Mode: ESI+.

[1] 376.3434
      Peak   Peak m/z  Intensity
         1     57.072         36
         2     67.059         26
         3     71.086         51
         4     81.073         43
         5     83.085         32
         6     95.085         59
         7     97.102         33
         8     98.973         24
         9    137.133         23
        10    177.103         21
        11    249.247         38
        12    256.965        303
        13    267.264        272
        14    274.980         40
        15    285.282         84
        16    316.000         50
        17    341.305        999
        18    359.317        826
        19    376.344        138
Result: Mass differences fit NH3 to 359.317, H2O + NH3 to 341.305. Small ions: 95.085 C7H11+, 71.086 C5H11+. No formula scored well. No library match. RT = 3.7 min

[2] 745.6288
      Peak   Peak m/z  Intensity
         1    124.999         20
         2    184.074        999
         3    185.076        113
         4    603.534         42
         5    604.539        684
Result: Likely formula C42H85N2O6P ([M+H]+, ion C42H86N2O6P+). RT = 7.0 min

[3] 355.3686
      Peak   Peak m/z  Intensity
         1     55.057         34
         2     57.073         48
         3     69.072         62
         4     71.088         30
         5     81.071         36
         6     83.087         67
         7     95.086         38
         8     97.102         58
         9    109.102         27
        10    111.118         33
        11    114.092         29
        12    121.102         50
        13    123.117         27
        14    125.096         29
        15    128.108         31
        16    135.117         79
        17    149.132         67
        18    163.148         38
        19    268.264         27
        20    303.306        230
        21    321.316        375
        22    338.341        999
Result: Mass differences fit NH3 to 338.341. Assigned ions: 338.341 C22H44NO+, 149.132 C11H17+, 135.117 C10H15+, 121.102 C9H13+, 97.102 C7H13+. Tentative composition C22H47N2O+. RT = 4.5 min

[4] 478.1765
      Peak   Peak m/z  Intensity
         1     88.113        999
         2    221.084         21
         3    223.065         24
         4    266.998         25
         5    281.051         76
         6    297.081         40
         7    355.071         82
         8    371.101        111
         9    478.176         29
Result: Small ions: 88.113 C5H14N+. Candidate ion formulas, none certain: C20H32NO10S+ (94% of fragment height). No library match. RT = 4.4 min

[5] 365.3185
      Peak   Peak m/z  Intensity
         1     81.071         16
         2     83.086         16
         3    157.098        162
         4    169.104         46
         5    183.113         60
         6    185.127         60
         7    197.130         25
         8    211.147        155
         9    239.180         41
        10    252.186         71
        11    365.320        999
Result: Small ions: 83.086 C6H11+. Candidate ion formulas, none certain: C25H42Na+ (57% of fragment height). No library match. RT = 9.6 min

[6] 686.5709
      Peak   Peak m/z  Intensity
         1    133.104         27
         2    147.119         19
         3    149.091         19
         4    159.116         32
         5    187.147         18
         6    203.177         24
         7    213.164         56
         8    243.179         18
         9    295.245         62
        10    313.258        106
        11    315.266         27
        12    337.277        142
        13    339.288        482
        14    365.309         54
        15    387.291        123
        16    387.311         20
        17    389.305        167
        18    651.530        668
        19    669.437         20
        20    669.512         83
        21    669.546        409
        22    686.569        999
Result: Mass differences fit NH3 to 669.546. Peaks explained: 669.546 C43H73O5+, 389.305 C25H41O3+, 339.288 C21H39O3+. Composition C43H76NO5+; not identified further. Class: Glycerolipids. RT = 7.8 min

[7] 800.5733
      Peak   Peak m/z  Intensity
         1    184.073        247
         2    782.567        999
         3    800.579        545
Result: Tentative composition C44H81NO9P+. The selected precursor is its M+2 isotope peak. RT = 4.7 min

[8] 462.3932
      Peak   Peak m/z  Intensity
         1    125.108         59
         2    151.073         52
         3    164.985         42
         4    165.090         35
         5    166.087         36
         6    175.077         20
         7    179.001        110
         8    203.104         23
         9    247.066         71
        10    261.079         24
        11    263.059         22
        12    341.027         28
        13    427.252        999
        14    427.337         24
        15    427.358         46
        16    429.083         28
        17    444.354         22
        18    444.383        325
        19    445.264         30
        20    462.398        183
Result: Mass differences fit H2O to 444.383. Small ions: 125.108 C7H13N2+. No formula scored well. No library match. RT = 4.5 min

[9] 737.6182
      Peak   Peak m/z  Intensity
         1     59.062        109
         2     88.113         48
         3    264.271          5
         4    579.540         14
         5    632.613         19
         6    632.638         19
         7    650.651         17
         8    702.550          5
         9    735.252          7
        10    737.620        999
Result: Tentative composition C47H81N2O4+. This ion alone may not settle the call. RT = 8.8 min

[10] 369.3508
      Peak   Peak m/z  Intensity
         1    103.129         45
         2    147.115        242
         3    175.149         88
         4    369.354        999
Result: Composition C27H45+; not identified further. May be an in-source fragment. RT = 8.5 min

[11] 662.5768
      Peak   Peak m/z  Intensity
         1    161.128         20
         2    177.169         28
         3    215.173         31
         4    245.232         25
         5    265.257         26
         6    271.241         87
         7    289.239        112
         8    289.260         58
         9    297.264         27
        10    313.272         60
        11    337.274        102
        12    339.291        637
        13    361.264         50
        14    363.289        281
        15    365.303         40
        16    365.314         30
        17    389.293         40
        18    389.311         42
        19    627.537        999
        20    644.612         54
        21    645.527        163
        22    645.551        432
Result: Mass differences fit NH3 to 645.551, H2O + NH3 to 627.537. Candidate ion formulas, none certain: C38H80NO5S+ (72% of fragment height). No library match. RT = 8.0 min

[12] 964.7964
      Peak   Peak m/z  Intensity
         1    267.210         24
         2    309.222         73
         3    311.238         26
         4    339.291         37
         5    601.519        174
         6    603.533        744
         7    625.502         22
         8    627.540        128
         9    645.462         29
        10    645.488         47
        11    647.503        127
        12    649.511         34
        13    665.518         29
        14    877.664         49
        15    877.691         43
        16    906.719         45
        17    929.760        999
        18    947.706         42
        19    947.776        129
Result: Mass differences fit H2O + NH3 to 929.760. Assigned ions: 929.760 C61H101O6+, 603.533 C39H71O4+, 601.519 C39H69O4+. Tentative composition C61H106NO7+. RT = 9.4 min

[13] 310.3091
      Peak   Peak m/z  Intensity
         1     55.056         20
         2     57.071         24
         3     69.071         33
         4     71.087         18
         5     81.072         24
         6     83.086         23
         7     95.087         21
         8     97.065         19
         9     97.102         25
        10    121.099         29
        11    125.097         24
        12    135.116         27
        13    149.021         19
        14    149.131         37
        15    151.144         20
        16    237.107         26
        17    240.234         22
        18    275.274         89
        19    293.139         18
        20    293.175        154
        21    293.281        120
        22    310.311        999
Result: Mass differences fit NH3 to 293.281. Small ions: 97.102 C7H13+, 97.065 C6H9O+, 83.086 C6H11+, 69.071 C5H9+. No formula scored well. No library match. RT = 3.6 min

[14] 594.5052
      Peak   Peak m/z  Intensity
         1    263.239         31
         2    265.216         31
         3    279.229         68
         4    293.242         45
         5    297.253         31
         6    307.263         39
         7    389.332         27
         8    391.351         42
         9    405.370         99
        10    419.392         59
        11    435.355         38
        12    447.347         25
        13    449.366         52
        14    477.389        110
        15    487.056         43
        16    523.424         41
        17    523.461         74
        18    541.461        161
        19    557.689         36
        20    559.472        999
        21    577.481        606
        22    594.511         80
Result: Main product ions: 577.481 C36H65O5+, 559.472 C36H63O4+, 541.461 C36H61O3+. Likely formula C36H64O5 ([M+NH4]+, ion C36H68NO5+). RT = 3.2 min

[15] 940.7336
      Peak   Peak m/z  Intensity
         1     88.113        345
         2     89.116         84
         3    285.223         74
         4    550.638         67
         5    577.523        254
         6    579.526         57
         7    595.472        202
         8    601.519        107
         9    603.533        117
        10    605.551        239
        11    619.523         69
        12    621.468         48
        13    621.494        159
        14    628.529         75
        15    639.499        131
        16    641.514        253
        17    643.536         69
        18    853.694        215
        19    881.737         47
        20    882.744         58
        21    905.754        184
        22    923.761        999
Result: Tentative composition C61H98NO6+. A better scan would help confirm this. RT = 9.8 min

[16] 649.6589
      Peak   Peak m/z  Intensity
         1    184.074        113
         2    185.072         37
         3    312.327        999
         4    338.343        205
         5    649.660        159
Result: Assigned ions: 338.343 C22H44NO+, 312.327 C20H42NO+. Tentative composition C42H85N2O2+. RT = 4.5 min

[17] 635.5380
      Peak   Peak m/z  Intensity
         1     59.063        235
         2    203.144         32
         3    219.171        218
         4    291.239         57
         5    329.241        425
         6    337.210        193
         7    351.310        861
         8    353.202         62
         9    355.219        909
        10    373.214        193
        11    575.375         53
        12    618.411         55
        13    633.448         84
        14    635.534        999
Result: Tentative composition C38H71N2O5+. This ion alone may not settle the call. RT = 3.2 min

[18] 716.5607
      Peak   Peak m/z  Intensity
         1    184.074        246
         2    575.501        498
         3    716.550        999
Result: Assigned ions: 575.501 C37H67O4+, 184.074 C5H15NO4P+. Likely formula C40H78NO7P ([M+H]+, ion C40H79NO7P+). Class: Glycerophospholipids. RT = 6.7 min

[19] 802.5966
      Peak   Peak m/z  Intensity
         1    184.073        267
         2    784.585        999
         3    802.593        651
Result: Mass differences fit H2O to 784.585. Tentative composition C44H85NO9P+. Class: Glycerophospholipids. RT = 5.3 min

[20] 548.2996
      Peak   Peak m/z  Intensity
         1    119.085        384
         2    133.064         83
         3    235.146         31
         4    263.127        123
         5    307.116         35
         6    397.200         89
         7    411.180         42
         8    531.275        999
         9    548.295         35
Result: Mass differences fit NH3 to 531.275. Likely formula C33H38O6 ([M+NH4]+, ion C33H42NO6+). RT = 3.1 min

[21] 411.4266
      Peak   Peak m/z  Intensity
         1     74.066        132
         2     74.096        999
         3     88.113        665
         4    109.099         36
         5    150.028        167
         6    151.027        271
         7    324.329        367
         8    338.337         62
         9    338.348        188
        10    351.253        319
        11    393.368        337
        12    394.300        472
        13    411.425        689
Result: Small ions: 88.113 C5H14N+, 74.096 C4H12N+. No formula scored well. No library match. RT = 4.5 min

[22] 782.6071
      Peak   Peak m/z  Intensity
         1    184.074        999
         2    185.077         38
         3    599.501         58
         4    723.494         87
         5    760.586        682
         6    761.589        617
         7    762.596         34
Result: Fragments: 599.501 C39H67O4+, 184.074 C5H15NO4P+. Tentative composition C45H85NO7P+. RT = 7.1 min

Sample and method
Run type: pooled QC
Method: positive mode
Data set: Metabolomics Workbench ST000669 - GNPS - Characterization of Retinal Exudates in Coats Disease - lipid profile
Tags: Metabolomics Workbench, ST000669, MS analysis
